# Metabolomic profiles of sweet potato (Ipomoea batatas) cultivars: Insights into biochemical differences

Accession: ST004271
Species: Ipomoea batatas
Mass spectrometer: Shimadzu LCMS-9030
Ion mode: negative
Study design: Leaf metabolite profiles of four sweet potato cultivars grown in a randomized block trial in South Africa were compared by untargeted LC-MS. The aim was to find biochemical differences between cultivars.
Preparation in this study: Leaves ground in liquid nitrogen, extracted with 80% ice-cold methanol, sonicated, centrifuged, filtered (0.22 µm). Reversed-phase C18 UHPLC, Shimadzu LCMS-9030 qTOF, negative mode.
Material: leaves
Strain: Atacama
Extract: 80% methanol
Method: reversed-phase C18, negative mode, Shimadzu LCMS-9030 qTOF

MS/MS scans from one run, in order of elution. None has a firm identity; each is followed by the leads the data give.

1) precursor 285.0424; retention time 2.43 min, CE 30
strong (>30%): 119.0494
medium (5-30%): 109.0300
Ion formula probably C15H9O6-. May be an in-source fragment.

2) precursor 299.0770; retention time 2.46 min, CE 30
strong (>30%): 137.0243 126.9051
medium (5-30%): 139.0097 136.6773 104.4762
Ion C13H15O8-, likely [M-H]- of C13H16O8; structure open. This scan alone may not settle the call.
Possible structures for C13H16O8 [M-H]- (probability): 0.10 glucosyl salicylate, O=C(OC1OC(CO)C(O)C(O)C1O)c1ccccc1O; 0.03 O=C(O)c1cccc(OC2OC(CO)C(O)C(O)C2O)c1; 0.03 1-(4-Hydroxybenzoyl)glucose, O=C(OC1OC(CO)C(O)C(O)C1O)c1ccc(O)cc1; 0.84 none of these
Peaks: 137.0243 = C7H5O3- loss of C6H10O5

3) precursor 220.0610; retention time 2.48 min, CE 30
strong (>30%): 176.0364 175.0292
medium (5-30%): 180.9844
Composition C11H10NO4-; not identified further. This scan alone may not settle the call.

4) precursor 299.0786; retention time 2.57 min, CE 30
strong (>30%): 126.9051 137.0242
Composition C13H15O8-; not identified further. This scan alone may not settle the call. Much of the strong signal is not assigned to this ion.

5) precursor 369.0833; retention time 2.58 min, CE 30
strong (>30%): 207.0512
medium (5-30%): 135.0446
Ion C16H17O10-, likely [M-H]- of C16H18O10; structure open.
Possible structures for C16H18O10 [M-H]- (probability): 0.21 O=C(C=Cc1ccc(O)c(O)c1)OC1CC(O)(C(=O)O)C(O)C(O)C1O; 0.09 O=C(C=Cc1ccc(O)c(O)c1)OC1C(O)C(O)CC(O)(C(=O)O)C1O (in silico); 0.70 none of these
Peaks: 135.0446 = C8H7O2-; 207.0512 = C7H11O7- loss of C9H6O3

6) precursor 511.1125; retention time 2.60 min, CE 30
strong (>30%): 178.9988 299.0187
Ion formula probably C22H23O14-. This scan alone may not settle the call.

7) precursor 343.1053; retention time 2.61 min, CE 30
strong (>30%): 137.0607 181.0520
Ion formula probably C15H19O9-.
Peaks: 137.0607 = C8H9O2-

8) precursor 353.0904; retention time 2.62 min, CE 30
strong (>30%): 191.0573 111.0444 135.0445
Composition C16H17O9-; not identified further. Class: Cinnamic acids and derivatives. This scan alone may not settle the call.
Peaks: 111.0444 = C6H7O2-; 135.0445 = C8H7O2-

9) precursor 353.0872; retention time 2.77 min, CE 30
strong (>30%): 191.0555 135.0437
[M-H]- of C16H18O9, probably Chlorogenic Acid, O=C(C=Cc1ccc(O)c(O)c1)OC1CC(O)(C(=O)O)CC(O)C1O. Class: Cinnamic acids and derivatives.
Possible structures for C16H18O9 [M-H]- (probability): 0.84 Chlorogenic Acid, O=C(C=Cc1ccc(O)c(O)c1)OC1CC(O)(C(=O)O)CC(O)C1O; 0.04 Cryptochlorogenic acid, O=C(C=Cc1ccc(O)c(O)c1)OC1C(O)CC(O)(C(=O)O)CC1O; 0.12 none of these
Peaks: 191.0555 = C7H11O6- quinate

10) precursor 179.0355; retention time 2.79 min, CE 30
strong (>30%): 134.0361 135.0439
Composition C9H7O4-; not identified further. This scan alone may not settle the call.

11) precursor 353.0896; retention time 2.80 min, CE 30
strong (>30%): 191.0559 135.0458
[M-H]- of C16H18O9, probably Chlorogenic Acid, O=C(C=Cc1ccc(O)c(O)c1)OC1CC(O)(C(=O)O)CC(O)C1O. Class: Cinnamic acids and derivatives.
Possible structures for C16H18O9 [M-H]- (probability): 0.84 Chlorogenic Acid, O=C(C=Cc1ccc(O)c(O)c1)OC1CC(O)(C(=O)O)CC(O)C1O; 0.04 Cryptochlorogenic acid, O=C(C=Cc1ccc(O)c(O)c1)OC1C(O)CC(O)(C(=O)O)CC1O; 0.12 none of these
Peaks: 135.0458 = C8H7O2-; 191.0559 = C7H11O6- quinate

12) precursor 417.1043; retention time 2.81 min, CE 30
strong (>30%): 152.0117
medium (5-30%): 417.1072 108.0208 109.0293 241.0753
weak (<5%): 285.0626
[M-H]- of C17H22O12; a weak lead is O=C(O)c1cc(OC2OCC(O)C(O)C2OC2OCC(O)(CO)C2O)ccc1O or something close to it. Class: Organooxygen compounds.
Possible structures for C17H22O12 [M-H]- (probability): 0.30 O=C(O)c1cc(OC2OCC(O)C(O)C2OC2OCC(O)(CO)C2O)ccc1O; 0.70 none of these
Peaks: 108.0208 = C6H4O2-•; 109.0293 = C6H5O2-; 152.0117 = C7H4O4-•; 417.1072 = C17H21O12- (precursor)

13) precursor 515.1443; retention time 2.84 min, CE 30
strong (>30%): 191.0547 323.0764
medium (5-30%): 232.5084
Ion C22H27O14-, likely [M-H]- of C22H28O14; structure open.

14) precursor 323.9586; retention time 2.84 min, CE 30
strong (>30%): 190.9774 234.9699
Likely inorganic or metal-containing ion. This scan alone may not settle the call.

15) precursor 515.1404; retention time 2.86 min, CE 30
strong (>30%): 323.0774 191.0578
Ion formula probably C22H27O14-.
Peaks: 323.0774 = C15H15O8- loss of C7H12O6
